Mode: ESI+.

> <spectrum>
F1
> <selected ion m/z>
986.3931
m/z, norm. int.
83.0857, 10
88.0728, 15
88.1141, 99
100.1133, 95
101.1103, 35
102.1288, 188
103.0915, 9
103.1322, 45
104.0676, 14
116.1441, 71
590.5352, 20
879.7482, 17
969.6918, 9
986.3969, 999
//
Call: Small ions: 116.1441 C7H18N+, 102.1288 C6H16N+, 83.0857 C6H11+. Retention 10.5 min.

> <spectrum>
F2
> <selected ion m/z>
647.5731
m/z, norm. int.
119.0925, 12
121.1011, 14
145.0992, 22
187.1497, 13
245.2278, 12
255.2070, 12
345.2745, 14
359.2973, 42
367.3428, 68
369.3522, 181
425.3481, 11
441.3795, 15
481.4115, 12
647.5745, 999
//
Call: Likely the lipid CE 18:3 (C45H74O2, [M+H]+). Retention 10.5 min.
Fragment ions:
121.1011 C9H13+
245.2278 C18H29+
369.3522 C27H45+
647.5745 C45H75O2+ precursor

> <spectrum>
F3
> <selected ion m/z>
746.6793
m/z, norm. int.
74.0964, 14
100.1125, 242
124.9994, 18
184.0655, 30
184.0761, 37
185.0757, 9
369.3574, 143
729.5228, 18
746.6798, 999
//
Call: Tentative composition C51H88NO2+. Retention 10.5 min.
Fragment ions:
184.0761 C12H10NO+
746.6798 C51H88NO2+ precursor

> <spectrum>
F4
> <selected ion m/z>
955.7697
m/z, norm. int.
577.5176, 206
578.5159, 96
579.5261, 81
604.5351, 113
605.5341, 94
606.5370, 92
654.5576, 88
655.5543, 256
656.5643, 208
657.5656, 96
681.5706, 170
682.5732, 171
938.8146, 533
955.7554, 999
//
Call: Tentative composition C61H104NaO6+. This ion alone may not settle the call. Retention 10.5 min.

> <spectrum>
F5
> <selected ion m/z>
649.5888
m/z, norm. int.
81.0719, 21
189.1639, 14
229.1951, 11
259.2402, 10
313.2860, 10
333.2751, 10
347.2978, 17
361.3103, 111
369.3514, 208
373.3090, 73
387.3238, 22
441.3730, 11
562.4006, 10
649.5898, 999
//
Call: Tentatively the lipid CE 18:2 (C45H76O2, [M+H]+). Retention 10.6 min.
Fragment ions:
189.1639 C14H21+
229.1951 C17H25+
361.3103 C24H41O2+
369.3514 C27H45+
373.3090 C25H41O2+
387.3238 C26H43O2+
441.3730 C30H49O2+
649.5898 C45H77O2+ precursor

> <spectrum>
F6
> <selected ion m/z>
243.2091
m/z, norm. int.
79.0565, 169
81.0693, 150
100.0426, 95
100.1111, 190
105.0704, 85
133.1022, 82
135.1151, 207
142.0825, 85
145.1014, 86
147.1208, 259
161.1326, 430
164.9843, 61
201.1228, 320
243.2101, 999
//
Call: Tentative composition C18H27+. A better scan would help confirm this. Retention 10.7 min.

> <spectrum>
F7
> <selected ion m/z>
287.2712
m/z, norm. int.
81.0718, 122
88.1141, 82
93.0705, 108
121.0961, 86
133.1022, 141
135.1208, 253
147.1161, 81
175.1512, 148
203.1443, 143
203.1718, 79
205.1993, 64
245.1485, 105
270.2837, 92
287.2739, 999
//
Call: Tentative composition C21H35+. A better scan would help confirm this. Retention 10.7 min.

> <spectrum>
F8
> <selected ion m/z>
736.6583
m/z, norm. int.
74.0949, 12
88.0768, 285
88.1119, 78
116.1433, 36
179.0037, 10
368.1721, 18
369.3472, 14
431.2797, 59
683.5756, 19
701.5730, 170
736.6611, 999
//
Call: Small ions: 116.1433 C7H18N+, 88.1119 C5H14N+. Retention 10.7 min.

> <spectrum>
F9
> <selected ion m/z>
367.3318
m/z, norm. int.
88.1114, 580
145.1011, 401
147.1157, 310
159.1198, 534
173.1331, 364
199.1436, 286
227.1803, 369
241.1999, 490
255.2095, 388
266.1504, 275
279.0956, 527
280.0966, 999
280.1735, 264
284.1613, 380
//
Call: Small ions: 145.1011 C11H13+, 88.1114 C5H14N+. Retention 10.7 min.

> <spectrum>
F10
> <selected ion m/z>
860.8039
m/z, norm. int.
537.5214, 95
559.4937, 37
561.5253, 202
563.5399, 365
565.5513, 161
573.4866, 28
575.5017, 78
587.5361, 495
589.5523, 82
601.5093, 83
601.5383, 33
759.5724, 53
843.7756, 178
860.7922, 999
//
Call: The ion is C55H106NO5+. Likely class: Glycerolipids. A better scan would help confirm this. Retention 10.8 min.
Fragment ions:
537.5214 C35H69O3+
561.5253 C37H69O3+
563.5399 C37H71O3+
575.5017 C37H67O4+
589.5523 C39H73O3+
843.7756 C55H103O5+ (NH3 lost)

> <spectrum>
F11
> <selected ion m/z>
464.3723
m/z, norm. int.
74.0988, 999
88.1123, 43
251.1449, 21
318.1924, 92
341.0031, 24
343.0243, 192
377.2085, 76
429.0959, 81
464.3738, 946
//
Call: Tentative composition C28H50NO4+. A better scan would help confirm this. Retention 11.0 min.

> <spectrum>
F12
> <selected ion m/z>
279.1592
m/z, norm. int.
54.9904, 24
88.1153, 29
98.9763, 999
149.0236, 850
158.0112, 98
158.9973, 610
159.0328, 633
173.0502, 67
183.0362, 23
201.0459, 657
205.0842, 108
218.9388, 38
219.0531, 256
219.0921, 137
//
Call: Reads as calcium adduct ion (CaC10H27N2O4+). Retention 11.1 min.

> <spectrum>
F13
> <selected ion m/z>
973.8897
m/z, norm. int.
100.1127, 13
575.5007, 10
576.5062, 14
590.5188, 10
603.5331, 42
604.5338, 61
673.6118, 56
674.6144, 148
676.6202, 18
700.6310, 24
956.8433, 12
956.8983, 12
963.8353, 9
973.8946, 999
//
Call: Tentative composition C62H118NO6+. What was isolated is the M+1 isotope of that ion. Retention 11.1 min.

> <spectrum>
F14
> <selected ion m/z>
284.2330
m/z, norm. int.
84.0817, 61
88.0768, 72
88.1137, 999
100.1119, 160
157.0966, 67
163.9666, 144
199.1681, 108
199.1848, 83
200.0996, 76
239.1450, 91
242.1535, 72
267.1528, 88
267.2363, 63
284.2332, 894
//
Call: Small ions: 100.1119 C6H14N+, 88.0768 C4H10NO+, 84.0817 C5H10N+. Retention 11.2 min.

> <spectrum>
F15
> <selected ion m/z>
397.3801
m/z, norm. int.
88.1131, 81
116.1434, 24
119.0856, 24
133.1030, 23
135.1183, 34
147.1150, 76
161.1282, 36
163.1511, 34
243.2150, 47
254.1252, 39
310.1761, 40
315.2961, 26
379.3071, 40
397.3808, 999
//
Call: Tentative composition C29H49+. A better scan would help confirm this. Retention 11.2 min.

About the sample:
Source: Homo sapiens
Method: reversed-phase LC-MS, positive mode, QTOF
Material: plasma
Clinical group: healthy control
Treatment: rest
Title: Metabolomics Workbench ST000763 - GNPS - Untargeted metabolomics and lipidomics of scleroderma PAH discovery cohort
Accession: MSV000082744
